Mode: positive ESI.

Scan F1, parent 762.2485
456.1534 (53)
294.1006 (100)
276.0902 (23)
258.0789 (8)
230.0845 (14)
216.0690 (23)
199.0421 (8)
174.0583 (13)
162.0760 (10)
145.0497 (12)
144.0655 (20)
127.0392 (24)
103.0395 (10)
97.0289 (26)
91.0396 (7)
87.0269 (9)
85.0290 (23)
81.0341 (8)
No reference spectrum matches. Formula: undetermined. Fragments with one fitting formula: 144.0655 C6H10NO3+, 127.0392 C6H7O3+, 103.0395 C4H7O3+, 97.0289 C5H5O2+, 91.0396 C3H7O3+, 85.0290 C4H5O2+, 81.0341 C5H5O+. Retention time: 6.6 min.

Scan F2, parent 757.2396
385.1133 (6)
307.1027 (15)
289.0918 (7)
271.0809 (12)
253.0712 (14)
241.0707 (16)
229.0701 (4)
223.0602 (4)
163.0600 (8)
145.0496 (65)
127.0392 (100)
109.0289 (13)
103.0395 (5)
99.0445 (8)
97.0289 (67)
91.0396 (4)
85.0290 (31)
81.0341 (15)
Ion formula probably C30H45O22+. Retention time: 6.6 min.
Possible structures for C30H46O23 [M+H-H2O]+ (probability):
OCC1OC(OC2C3COC2C(O)C(OC2C(O)C(CO)OC(OC4C5COC4C(O)C(O)O5)C2O)O3)C(O)C(OC2OC3COC(C3O)C2O)C1O: 0.11
not listed: 0.89
Peak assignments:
m/z 81.0341 C5H5O+
m/z 85.0290 C4H5O2+
m/z 91.0396 C3H7O3+
m/z 97.0289 C5H5O2+
m/z 99.0445 C5H7O2+
m/z 103.0395 C4H7O3+
m/z 109.0289 C6H5O2+
m/z 127.0392 C6H7O3+
m/z 145.0496 C6H9O4+
m/z 163.0600 C6H11O5+
m/z 241.0707 C11H13O6+
m/z 253.0712 C12H13O6+
m/z 289.0918 C12H17O8+
m/z 307.1027 C12H19O9+
m/z 385.1133 C17H21O10+

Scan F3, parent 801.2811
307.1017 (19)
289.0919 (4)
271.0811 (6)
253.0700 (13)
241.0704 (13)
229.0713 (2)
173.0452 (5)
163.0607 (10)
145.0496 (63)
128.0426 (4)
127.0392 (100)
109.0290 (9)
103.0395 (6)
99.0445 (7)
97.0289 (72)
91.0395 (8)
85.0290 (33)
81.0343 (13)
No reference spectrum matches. Formula: undetermined. Fragments with one fitting formula: 163.0607 C6H11O5+, 127.0392 C6H7O3+, 109.0290 C6H5O2+, 103.0395 C4H7O3+, 99.0445 C5H7O2+, 97.0289 C5H5O2+, 91.0395 C3H7O3+, 85.0290 C4H5O2+. Retention time: 6.7 min.

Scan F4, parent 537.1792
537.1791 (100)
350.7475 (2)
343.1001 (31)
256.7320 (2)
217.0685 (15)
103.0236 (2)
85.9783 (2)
Ion formula probably C20H34NaO15+. Retention time: 6.8 min.
Possible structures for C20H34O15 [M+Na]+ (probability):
COC1OC(CO)C(OC2OC(CO)C(OC3OC(C=O)C(O)C(O)C3C)C(O)C2O)C(O)C1O: 0.15
COC1OC(COC(=O)CC(C)(C)C(=O)OO)C(OC2OC(CO)C(OC)C(O)C2O)C(O)C1O: 0.04
not listed: 0.81
Peak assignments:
m/z 217.0685 C7H14NaO6+
m/z 343.1001 C13H20NaO9+
m/z 537.1791 C20H34NaO15+ (precursor)

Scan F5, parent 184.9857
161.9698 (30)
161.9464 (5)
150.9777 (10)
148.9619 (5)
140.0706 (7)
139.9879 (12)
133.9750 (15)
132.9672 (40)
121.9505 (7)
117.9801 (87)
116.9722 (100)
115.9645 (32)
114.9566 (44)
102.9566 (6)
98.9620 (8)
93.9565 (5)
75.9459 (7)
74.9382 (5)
Likely inorganic or metal-containing ion. Retention time: 6.8 min.

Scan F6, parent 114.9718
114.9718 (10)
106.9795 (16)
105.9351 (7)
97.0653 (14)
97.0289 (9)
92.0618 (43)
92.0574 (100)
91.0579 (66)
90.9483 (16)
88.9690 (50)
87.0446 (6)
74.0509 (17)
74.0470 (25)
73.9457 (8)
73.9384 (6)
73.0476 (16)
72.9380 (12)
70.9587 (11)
Reads as iron adduct ion (FeC2H5NO+). Retention time: 6.9 min.

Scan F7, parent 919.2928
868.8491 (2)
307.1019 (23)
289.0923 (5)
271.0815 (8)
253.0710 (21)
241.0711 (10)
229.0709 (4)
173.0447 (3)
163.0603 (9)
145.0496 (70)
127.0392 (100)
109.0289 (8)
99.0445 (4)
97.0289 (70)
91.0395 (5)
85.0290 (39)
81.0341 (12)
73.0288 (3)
Ion formula probably C36H55O27+. Retention time: 6.9 min.
Peak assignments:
m/z 81.0341 C5H5O+
m/z 85.0290 C4H5O2+
m/z 91.0395 C3H7O3+
m/z 97.0289 C5H5O2+
m/z 99.0445 C5H7O2+
m/z 109.0289 C6H5O2+
m/z 127.0392 C6H7O3+
m/z 145.0496 C6H9O4+
m/z 163.0603 C6H11O5+
m/z 241.0711 C11H13O6+
m/z 253.0710 C12H13O6+
m/z 271.0815 C12H15O7+
m/z 289.0923 C12H17O8+

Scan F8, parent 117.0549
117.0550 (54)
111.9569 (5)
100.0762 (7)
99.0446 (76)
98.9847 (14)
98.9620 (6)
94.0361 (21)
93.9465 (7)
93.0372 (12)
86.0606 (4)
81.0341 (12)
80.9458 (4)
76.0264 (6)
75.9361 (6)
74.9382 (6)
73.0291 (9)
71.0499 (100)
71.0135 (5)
Ion C5H9O3+, likely [M+H]+ of C5H8O3; structure open. Retention time: 7.0 min.
Peak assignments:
m/z 71.0135 C3H3O2+ (C2H6O lost)
m/z 71.0499 C4H7O+ (CH2O2 lost)
m/z 73.0291 C3H5O2+ (C2H4O lost)
m/z 81.0341 C5H5O+ (2 H2O lost)
m/z 99.0446 C5H7O2+ (H2O lost)
m/z 117.0550 C5H9O3+ (precursor)

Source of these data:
Organism listed for the study: Streptomyces
Instrument: Q Exactive
Project: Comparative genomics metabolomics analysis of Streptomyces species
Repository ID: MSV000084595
